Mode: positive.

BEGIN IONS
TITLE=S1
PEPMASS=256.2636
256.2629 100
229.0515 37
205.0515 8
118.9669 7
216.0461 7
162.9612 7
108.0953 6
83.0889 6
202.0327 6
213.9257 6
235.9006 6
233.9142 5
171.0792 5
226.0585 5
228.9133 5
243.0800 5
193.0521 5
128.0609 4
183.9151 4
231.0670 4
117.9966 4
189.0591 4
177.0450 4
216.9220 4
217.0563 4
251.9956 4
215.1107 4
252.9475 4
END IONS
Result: Ion formula probably C16H34NO+. A better scan would help confirm this. It comes off at 628 s.

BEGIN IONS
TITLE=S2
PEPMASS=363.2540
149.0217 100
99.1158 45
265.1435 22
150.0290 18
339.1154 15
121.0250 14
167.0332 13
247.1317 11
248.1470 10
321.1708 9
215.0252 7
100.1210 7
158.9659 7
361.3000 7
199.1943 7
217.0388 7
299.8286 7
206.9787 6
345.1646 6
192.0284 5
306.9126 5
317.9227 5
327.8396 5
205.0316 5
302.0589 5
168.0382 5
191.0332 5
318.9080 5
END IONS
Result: Likely formula C22H34O4 ([M+H]+, ion C22H35O4+). Much of the strong signal is not assigned to this ion. It comes off at 633 s.

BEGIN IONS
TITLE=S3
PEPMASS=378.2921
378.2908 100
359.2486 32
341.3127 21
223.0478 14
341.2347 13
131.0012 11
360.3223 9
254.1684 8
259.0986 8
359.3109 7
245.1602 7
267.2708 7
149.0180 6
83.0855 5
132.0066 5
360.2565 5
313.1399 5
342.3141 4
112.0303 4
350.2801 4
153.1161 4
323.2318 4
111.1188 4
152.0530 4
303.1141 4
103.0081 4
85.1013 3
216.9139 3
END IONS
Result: Low-mass fragments fit 85.1013 C6H13+, 83.0855 C6H11+. Formula: undetermined. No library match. It comes off at 623 s.

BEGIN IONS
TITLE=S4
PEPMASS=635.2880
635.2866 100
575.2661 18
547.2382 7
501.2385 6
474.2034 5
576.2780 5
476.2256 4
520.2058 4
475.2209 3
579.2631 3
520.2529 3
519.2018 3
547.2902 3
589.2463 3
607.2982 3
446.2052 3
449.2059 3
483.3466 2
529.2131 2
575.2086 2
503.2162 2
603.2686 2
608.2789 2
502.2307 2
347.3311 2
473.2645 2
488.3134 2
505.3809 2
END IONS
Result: Ion formula probably C34H44NaO10+. A better scan would help confirm this. It comes off at 628 s.

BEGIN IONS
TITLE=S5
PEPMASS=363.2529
149.0237 100 C8H5O3+
99.1166 44 C7H15+
247.1339 34 C15H19O3+
167.0352 28 C8H7O4+
265.1439 14 C15H21O4+ (C7H14 lost)
333.1479 12
323.2047 11
99.0916 10
189.0390 10
361.2617 10
321.3726 9
357.0999 9
342.0148 9
201.1120 8 C10H17O4+
357.1321 8
296.9573 8
300.8843 8
352.8853 8
199.0058 8
347.2732 7
297.2343 7
226.9515 6
184.8858 6
298.8683 6
END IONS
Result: Likely formula C22H34O4 ([M+H]+, ion C22H35O4+). Class: Benzene and substituted derivatives. It comes off at 631 s.
Possible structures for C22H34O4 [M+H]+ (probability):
0.22 Diheptyl phthalate, CCCCCCCOC(=O)c1ccccc1C(=O)OCCCCCCC
0.10 Diisoheptyl phthalate, CC(C)CCCCOC(=O)c1ccccc1C(=O)OCCCCC(C)C
0.68 something else

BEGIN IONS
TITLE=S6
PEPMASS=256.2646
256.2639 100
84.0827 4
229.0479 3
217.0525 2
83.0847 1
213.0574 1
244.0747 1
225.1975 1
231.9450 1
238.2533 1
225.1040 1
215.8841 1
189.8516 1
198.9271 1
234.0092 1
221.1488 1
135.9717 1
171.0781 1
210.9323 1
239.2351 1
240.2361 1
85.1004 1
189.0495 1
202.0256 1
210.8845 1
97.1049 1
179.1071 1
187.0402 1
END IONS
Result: Likely formula C16H33NO ([M+H]+, ion C16H34NO+). It comes off at 636 s.

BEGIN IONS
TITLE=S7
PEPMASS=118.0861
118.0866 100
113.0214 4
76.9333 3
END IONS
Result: Ion formula C5H12NO2+; adduct and structure open. A better scan would help confirm this. It comes off at 636 s.

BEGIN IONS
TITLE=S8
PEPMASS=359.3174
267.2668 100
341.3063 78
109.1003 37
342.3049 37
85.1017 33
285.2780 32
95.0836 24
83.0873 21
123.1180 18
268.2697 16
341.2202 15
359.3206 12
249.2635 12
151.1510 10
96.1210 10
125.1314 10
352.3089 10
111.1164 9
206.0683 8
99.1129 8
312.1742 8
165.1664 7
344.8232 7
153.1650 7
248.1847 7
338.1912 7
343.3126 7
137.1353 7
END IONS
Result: Ion formula C21H43O4+; adduct and structure open. A better scan would help confirm this. It comes off at 623 s.

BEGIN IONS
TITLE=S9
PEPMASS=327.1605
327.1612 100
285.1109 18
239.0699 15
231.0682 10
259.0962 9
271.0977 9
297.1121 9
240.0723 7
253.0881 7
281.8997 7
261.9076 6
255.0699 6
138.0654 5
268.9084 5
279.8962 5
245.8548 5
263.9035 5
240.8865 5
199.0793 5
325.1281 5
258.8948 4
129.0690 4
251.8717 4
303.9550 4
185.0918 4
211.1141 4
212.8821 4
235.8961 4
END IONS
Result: Likely formula C20H22O4 ([M+H]+, ion C20H23O4+). It comes off at 647 s.

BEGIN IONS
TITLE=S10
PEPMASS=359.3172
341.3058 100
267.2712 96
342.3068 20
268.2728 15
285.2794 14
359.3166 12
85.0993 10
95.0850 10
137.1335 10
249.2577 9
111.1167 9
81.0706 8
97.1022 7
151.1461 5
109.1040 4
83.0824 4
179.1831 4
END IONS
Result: Likely the lipid MG 18:0 (C21H42O4, [M+H]+). Much of the strong signal is not assigned to this ion. It comes off at 624 s.

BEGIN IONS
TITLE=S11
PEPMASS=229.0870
229.0876 100 precursor
175.0389 11 C10H7O3+ (C4H6 lost)
187.0405 8 C11H7O3+ (C3H6 lost)
213.0559 7 C13H9O3+ (CH4 lost)
215.0590 3
201.0987 2
189.0589 2
145.9531 2
173.0576 2
208.0653 2
131.0468 2
214.0644 2 C13H10O3+•
163.9707 2
185.0593 1 C12H9O2+ (C2H4O lost)
201.0800 1
163.9449 1
186.9798 1
205.0023 1
141.0210 1
155.0470 1
183.0841 1
199.0353 1
187.0780 1
133.0780 1
159.0448 1 C10H7O2+ (C4H6O lost)
190.0607 1
205.8372 1
148.0463 1
END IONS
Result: Likely formula C14H12O3 ([M+H]+, ion C14H13O3+). It comes off at 641 s.
Possible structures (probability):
0.07 Marmesin, CC(C)(O)C1Cc2cc3ccc(=O)oc3cc2O1 as [M+H-H2O]+
0.06 Aegelinol, CC1(C)Oc2cc3oc(=O)ccc3cc2CC1O as [M+H-H2O]+
0.04 angenomalin, C=C(C)C1Cc2c(ccc3ccc(=O)oc23)O1 as [M+H]+
0.83 something else

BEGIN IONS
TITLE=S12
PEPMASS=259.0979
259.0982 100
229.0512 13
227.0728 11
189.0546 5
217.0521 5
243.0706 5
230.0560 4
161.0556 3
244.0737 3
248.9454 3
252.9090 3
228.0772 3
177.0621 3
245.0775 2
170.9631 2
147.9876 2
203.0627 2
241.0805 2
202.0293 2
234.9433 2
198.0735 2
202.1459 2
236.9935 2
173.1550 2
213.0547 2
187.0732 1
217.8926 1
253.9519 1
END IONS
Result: Ion formula C15H15O4+; adduct and structure open. A better scan would help confirm this. It comes off at 651 s.

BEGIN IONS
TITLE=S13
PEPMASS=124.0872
124.0880 100 precursor
84.0809 4 C5H10N+ (CN2 lost)
116.9661 4
END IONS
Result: Ion formula probably C6H10N3+. It comes off at 631 s.
Possible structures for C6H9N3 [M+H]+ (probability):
0.09 benzene-1,3,5-triamine, Nc1cc(N)cc(N)c1
0.03 benzene-1,2,4-triamine, Nc1ccc(N)c(N)c1
0.88 something else

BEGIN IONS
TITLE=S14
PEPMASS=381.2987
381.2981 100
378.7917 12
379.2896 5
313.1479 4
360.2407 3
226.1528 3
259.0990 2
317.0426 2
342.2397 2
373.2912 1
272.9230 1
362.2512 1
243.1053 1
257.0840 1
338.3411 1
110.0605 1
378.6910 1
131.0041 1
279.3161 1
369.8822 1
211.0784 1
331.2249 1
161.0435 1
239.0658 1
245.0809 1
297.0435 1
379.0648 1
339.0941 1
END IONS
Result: Ion formula C21H42NaO4+; adduct and structure open. This ion alone may not settle the call. It comes off at 625 s.

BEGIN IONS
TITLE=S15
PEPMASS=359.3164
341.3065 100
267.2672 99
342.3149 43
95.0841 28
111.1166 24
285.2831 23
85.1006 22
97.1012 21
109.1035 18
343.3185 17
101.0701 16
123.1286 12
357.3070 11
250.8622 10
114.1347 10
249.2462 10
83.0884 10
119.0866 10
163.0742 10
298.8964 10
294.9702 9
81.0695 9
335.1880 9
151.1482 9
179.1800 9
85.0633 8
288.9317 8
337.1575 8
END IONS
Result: Ion formula C21H43O4+; adduct and structure open. A better scan would help confirm this. It comes off at 623 s.

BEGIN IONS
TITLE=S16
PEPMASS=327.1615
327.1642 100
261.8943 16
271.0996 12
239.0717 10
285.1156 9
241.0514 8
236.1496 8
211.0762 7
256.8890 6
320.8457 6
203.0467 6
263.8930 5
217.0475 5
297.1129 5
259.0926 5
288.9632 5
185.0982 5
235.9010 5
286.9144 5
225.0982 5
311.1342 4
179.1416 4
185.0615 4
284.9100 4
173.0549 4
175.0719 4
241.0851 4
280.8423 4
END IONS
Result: Precursor loses C3H6 to 285.1156, C4H8 to 271.0996. Formula: undetermined. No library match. It comes off at 646 s.

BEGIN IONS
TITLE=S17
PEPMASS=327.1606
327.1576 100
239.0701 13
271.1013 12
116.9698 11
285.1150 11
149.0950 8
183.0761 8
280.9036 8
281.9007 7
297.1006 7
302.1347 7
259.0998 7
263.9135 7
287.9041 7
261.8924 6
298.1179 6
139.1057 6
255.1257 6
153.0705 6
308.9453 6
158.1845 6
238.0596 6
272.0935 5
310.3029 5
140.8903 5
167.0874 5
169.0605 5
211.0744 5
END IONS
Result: Likely formula C20H22O4 ([M+H]+, ion C20H23O4+). It comes off at 644 s.

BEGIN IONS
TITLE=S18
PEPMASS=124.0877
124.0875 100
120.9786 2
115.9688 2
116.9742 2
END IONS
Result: Ion formula probably C6H10N3+. It comes off at 633 s.

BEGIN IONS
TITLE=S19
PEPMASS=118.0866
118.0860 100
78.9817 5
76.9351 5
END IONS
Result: Ion formula probably C5H12NO2+. A better scan would help confirm this. It comes off at 635 s.

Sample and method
Sample origin: Citrus sinensis
MS platform: maXis 4G
Preparation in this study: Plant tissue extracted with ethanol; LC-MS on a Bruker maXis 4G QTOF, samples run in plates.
Hlb disease rating: 1
Strain: Hamlin
Material: Budwood
Genotype: rootstock: Swingle
Study: UCR citrus Valencia Citron 2D leaf mapping
